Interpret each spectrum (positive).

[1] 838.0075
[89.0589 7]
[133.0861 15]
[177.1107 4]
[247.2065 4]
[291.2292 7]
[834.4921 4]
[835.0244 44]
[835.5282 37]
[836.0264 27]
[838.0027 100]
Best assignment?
Fragments with one fitting formula: 133.0861 C6H13O3+, 89.0589 C4H9O2+. Possible markers: 133.0861 (polyethylene glycol unit), 89.0589 (polyethylene glycol unit). No formula scored well. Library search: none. tR 6.1 min.

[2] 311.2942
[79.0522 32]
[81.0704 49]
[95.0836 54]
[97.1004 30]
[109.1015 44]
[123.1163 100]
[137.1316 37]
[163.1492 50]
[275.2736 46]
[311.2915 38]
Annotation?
Losses from the precursor: 2 H2O to 275.2736. The ion is C20H39O2+. tR 6.2 min.

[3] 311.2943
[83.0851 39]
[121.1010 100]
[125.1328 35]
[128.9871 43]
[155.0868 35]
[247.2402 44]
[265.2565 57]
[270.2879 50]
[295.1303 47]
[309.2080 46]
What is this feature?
Likely the lipid FA 18:1 ethyl ester (C20H38O2, [M+H]+). Some main peaks are unassigned, so the spectrum may be mixed. tR 8.8 min.

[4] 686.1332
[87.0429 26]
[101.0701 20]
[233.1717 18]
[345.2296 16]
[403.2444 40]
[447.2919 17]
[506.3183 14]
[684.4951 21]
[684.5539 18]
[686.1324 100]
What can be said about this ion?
Fragments with one fitting formula: 101.0701 C4H9N2O+, 87.0429 C4H7O2+. No formula scored well. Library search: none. tR 10.2 min.

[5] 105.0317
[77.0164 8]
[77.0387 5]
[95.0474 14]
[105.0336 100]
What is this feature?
Tentative composition C7H5O+. tR 12.8 min.

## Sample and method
Sample origin: Homo sapiens
Acquired on: maXis
Material: feces
Dataset: Danone fermentation study
Tags: fecal, fermentation, fermented foods
